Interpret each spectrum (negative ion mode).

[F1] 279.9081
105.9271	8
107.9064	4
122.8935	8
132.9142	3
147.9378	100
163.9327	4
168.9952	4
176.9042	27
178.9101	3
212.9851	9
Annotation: Likely inorganic or metal-containing ion. CE 30.

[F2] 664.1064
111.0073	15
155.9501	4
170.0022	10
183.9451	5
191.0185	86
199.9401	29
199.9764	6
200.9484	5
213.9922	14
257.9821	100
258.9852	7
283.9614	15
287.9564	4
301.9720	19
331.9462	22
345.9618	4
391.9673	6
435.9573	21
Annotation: Likely inorganic or metal-containing ion. CE 25.

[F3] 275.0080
96.9594	6	HO4S-
168.8893	5
191.0192	8	C6H7O7-
195.0505	100	C6H11O7-
196.0538	6
208.9207	3
248.9137	4
275.0077	36	precursor
Annotation: Ion C6H11O10S-, likely [M-H]- of C6H12O10S; structure open. CE 20.
Chance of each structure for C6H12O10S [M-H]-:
2,3,4,5-tetrahydroxy-6-sulfooxyhexanoic acid, O=C(O)C(O)C(O)C(O)C(O)COS(=O)(=O)O 0.15
O=S(=O)(O)OC(O)C1OC(O)C(O)C(O)C1O 0.05
something else 0.80

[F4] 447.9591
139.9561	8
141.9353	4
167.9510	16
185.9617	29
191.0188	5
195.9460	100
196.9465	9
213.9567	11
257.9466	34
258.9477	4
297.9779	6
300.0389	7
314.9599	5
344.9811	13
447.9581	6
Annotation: Likely inorganic or metal-containing ion. CE 25.

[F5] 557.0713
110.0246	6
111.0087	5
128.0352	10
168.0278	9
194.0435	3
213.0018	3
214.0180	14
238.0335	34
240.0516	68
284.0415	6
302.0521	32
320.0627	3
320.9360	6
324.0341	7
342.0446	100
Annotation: By mass alone: 128.0352 C5H6NO3-, 111.0087 C5H3O3-, 110.0246 C5H4NO2-. CE 25.

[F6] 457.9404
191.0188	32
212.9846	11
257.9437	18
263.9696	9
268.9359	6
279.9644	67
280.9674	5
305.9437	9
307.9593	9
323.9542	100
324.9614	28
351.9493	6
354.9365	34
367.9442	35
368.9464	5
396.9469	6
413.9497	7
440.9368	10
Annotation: Likely inorganic or metal-containing ion. CE 20.

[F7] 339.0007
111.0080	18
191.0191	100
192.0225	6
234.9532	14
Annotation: Tentative formulas, best first: C12H8N2O8P- (score 0.14, explains 94%). CE 20.

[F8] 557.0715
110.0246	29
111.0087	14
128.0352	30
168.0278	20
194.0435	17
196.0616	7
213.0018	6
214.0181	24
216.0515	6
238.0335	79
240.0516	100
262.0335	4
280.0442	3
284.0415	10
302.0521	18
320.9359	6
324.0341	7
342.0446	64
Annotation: By mass alone: 128.0352 C5H6NO3-, 111.0087 C5H3O3-, 110.0246 C5H4NO2-. CE 30.

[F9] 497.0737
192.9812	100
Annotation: Likely inorganic or metal-containing ion. A better scan would help confirm this. CE 20.

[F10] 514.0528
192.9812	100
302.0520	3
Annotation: Likely inorganic or metal-containing ion. A better scan would help confirm this. CE 15.

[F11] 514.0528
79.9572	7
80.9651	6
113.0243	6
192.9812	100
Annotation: Likely inorganic or metal-containing ion. CE 40.

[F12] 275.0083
96.9596	1	HO4S-
168.8895	1
185.9620	1
191.0194	4	C6H7O7-
195.0507	14	C6H11O7-
196.0539	1
208.9209	1
231.9110	3
248.9137	1
275.0078	100	precursor
Annotation: Ion C6H11O10S-, likely [M-H]- of C6H12O10S; structure open. CE 10.
Chance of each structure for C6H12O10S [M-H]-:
2,3,4,5-tetrahydroxy-6-sulfooxyhexanoic acid, O=C(O)C(O)C(O)C(O)C(O)COS(=O)(=O)O 0.15
O=S(=O)(O)OC(O)C1OC(O)C(O)C(O)C1O 0.05
something else 0.80

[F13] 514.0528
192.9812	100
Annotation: Likely inorganic or metal-containing ion. A better scan would help confirm this. CE 25.

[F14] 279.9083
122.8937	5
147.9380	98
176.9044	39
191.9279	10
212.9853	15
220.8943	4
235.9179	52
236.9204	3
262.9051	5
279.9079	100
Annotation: Likely inorganic or metal-containing ion. CE 10.

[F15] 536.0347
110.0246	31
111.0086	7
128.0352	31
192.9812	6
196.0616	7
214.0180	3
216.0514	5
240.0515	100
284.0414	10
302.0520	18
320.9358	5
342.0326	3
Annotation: By mass alone: 128.0352 C5H6NO3-, 111.0086 C5H3O3-, 110.0246 C5H4NO2-. CE 30.

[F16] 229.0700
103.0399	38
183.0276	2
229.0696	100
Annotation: By mass alone: 103.0399 C4H7O3-. CE 10.

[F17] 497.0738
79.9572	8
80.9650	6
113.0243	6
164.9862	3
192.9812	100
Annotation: Likely inorganic or metal-containing ion. CE 40.

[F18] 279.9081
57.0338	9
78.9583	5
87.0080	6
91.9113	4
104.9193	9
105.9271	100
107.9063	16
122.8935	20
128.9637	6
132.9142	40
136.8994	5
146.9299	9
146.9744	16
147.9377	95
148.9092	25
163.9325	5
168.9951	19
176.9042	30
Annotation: Likely inorganic or metal-containing ion. CE 50.

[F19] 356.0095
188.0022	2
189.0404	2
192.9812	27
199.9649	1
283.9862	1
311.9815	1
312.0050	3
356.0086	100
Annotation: Likely inorganic or metal-containing ion. CE 10.

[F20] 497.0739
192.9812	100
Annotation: Likely inorganic or metal-containing ion. CE 30.

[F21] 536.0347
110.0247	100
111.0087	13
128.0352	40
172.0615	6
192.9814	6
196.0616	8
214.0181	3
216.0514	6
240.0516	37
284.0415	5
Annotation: By mass alone: 128.0352 C5H6NO3-, 111.0087 C5H3O3-, 110.0247 C5H4NO2-. CE 40.

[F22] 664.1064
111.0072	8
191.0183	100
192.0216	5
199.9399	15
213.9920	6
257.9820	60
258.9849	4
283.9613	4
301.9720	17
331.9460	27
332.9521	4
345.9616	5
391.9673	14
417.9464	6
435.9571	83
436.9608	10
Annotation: Likely inorganic or metal-containing ion. CE 20.

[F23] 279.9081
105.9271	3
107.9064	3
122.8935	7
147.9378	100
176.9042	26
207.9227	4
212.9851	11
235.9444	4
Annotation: Likely inorganic or metal-containing ion. CE 25.

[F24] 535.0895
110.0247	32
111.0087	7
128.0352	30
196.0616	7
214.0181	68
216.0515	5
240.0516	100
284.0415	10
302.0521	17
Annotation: By mass alone: 128.0352 C5H6NO3-, 111.0087 C5H3O3-, 110.0247 C5H4NO2-. CE 30.

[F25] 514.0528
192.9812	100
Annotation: Likely inorganic or metal-containing ion. CE 30.

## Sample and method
Organism listed for the study: Homo sapiens
Study: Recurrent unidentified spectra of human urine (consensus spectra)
